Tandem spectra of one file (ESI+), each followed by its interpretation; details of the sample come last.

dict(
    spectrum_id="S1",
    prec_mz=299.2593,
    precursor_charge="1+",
    peak_list=[(263.2378, 0.492), (257.1750, 0.886), (245.2270, 0.639), (123.1172, 0.596, "C9H15+"), (111.1176, 0.481, "C8H15+"), (109.1017, 0.919, "C8H13+"), (97.1023, 0.798, "C7H13+"), (95.0866, 1.000, "C7H11+"), (83.0863, 0.717, "C6H11+"), (81.0708, 0.942, "C6H9+")]
)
Ion C18H35O3+, likely [M+H]+ of C18H34O3; structure open. Confidence 0.77. The spectrum may be mixed. RT = 3.7 min Collision energy 25.
Chance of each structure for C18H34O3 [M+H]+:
FA 18:1+1O, CCCCCCCCC1OC1CCCCCCCC(=O)O, p=11%
10-Oxooctadecanoic acid, CCCCCCCCC(=O)CCCCCCCCC(=O)O, p=5%
12-Oxooctadecanoic acid, CCCCCCC(=O)CCCCCCCCCCC(=O)O, p=4%
something else, p=80%

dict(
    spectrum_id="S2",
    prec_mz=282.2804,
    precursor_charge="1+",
    peak_list=[(282.2802, 1.000, "precursor"), (265.2536, 0.265, "C18H33O+"), (247.2431, 0.321, "C18H31+"), (149.1331, 0.104, "C11H17+"), (135.1176, 0.121, "C10H15+"), (114.0921, 0.100, "C6H12NO+"), (111.1175, 0.120, "C8H15+"), (97.1021, 0.193, "C7H13+"), (95.0864, 0.114, "C7H11+"), (83.0865, 0.147, "C6H11+")]
)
Tentatively the lipid FA 18:1 amide (C18H35NO, [M+H]+). Confidence 0.63. RT = 3.7 min Collision energy 25.

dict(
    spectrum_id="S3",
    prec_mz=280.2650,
    peak_list=[(280.2651, 1.000, "precursor"), (263.2380, 0.844, "C18H31O+"), (245.2274, 0.522, "C18H29+"), (150.0268, 0.124), (123.1174, 0.167, "C9H15+"), (109.1020, 0.226, "C8H13+"), (97.1017, 0.130, "C7H13+"), (95.0865, 0.280, "C7H11+"), (83.0864, 0.142, "C6H11+"), (81.0708, 0.255, "C6H9+")]
)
Probably FA 18:2 amide, C18H33NO, as [M+H]+. Confidence 0.74. RT = 3.7 min Collision energy 25.

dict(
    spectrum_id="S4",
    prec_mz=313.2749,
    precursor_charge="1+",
    peak_list=[(313.2745, 1.000, "precursor"), (295.2275, 0.382), (277.2177, 0.169), (271.2265, 0.326), (123.1175, 0.128, "C9H15+"), (109.1020, 0.185, "C8H13+"), (97.1021, 0.170, "C7H13+"), (95.0865, 0.288, "C7H11+"), (83.0864, 0.137, "C6H11+"), (81.0709, 0.237, "C6H9+")]
)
The ion is C19H37O3+. May be an in-source fragment. Confidence 0.99. The spectrum may be mixed. RT = 3.7 min Collision energy 25.

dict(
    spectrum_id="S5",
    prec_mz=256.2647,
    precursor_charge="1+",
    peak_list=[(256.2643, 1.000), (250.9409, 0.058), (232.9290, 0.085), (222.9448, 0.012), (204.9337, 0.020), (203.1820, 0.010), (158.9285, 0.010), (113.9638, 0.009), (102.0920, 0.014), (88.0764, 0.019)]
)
Best ion formula, uncertain: C16H34NO+. A better scan would help confirm this. RT = 3.7 min Collision energy 25.

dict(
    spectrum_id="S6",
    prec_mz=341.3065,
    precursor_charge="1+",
    peak_list=[(341.3062, 1.000, "precursor"), (299.2585, 0.566), (263.2380, 0.253, "C18H31O+"), (249.1861, 0.186), (245.2267, 0.203), (227.2433, 0.215), (97.1019, 0.272, "C7H13+"), (95.0864, 0.219, "C7H11+"), (83.0863, 0.226, "C6H11+"), (81.0707, 0.239, "C6H9+")]
)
Ion C21H41O3+, likely [M+H]+ of C21H40O3; structure open. Confidence 0.81. RT = 3.7 min Collision energy 25.

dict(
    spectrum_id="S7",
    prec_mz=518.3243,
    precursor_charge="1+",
    peak_list=[(518.3223, 0.468, "precursor"), (483.3700, 0.493), (475.2816, 1.000, "C22H45NaO7P+"), (459.2476, 0.466), (457.2708, 0.222, "C22H43NaO6P+"), (355.3228, 0.093, "C22H43O3+"), (313.2747, 0.357), (245.1387, 0.166), (227.1287, 0.305, "C12H19O4+"), (104.1079, 0.400, "C5H14NO+")]
)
Tentatively the lipid LPC 16:0 (C24H50NO7P, [M+Na]+). Confidence 0.68. The spectrum may be mixed. RT = 3.7 min Collision energy 25.

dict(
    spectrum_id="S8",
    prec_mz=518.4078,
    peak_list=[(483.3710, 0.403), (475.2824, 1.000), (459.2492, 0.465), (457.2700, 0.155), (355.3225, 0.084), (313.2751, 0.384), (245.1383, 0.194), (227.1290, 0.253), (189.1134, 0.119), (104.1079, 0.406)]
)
Best ion formula, uncertain: C28H56NO7+. This spectrum alone may not be enough to confirm it. The spectrum may be mixed. RT = 3.7 min Collision energy 25.

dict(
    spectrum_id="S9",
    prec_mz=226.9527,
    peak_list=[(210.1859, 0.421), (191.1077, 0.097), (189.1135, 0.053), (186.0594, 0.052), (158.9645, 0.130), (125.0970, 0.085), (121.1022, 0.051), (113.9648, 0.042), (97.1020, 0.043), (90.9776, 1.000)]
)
No confident match or formula. The spectrum may be mixed. RT = 3.7 min Collision energy 25.

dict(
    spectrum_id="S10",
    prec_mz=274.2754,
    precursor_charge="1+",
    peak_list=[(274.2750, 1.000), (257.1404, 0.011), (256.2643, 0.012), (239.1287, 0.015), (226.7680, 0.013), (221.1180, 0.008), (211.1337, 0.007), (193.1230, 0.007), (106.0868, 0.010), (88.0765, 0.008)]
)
Best ion formula, uncertain: C16H36NO2+. RT = 3.7 min Collision energy 25.

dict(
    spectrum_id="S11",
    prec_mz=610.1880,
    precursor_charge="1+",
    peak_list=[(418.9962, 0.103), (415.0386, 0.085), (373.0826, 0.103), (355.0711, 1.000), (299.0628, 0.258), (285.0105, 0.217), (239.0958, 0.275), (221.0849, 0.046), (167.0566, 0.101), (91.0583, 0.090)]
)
Reads as siloxane background ion. Confidence 0.95. RT = 3.7 min Collision energy 25.

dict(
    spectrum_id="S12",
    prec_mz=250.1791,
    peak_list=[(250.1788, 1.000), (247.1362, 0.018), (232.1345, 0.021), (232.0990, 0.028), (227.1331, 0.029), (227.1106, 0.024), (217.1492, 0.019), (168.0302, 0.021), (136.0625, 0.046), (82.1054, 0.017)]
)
The ion is C13H25NNaO2+. Another ion of the same compound would help confirm this. RT = 3.7 min Collision energy 25.

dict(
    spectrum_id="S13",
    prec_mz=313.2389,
    peak_list=[(295.2273, 0.891), (277.2159, 0.712), (271.2268, 1.000), (123.1172, 0.475, "C9H15+"), (109.1018, 0.628, "C8H13+"), (97.1021, 0.381, "C7H13+"), (95.0863, 0.959, "C7H11+"), (85.1021, 0.347, "C6H13+"), (83.0864, 0.500, "C6H11+"), (81.0707, 0.574, "C6H9+")]
)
The ion is C18H33O4+. Confidence 0.97. The spectrum may be mixed. RT = 3.7 min Collision energy 25.

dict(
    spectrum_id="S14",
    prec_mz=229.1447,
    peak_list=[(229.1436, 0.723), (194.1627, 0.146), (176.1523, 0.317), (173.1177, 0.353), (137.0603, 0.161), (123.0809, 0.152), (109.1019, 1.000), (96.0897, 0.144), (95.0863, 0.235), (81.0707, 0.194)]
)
Small ions: 109.1019 C8H13+, 95.0863 C7H11+, 81.0707 C6H9+. The spectrum may be mixed. RT = 3.7 min Collision energy 25.

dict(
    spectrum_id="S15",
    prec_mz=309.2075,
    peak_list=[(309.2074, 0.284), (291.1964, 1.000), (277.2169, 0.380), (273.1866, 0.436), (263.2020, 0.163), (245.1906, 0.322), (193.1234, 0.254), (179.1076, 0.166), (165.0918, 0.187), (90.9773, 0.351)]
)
The ion is C18H29O4+. RT = 3.7 min Collision energy 25.

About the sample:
Mass spectrometer: Thermo Q Exactive Plus Orbitrap
Method: positive mode, reversed phase C18
Run type: pooled QC
Sample: material: Liver; chromatography: Reversed phase; ACQUITY UPLC CSH C18 (100 x 2.1mm,1.7um)
Dataset: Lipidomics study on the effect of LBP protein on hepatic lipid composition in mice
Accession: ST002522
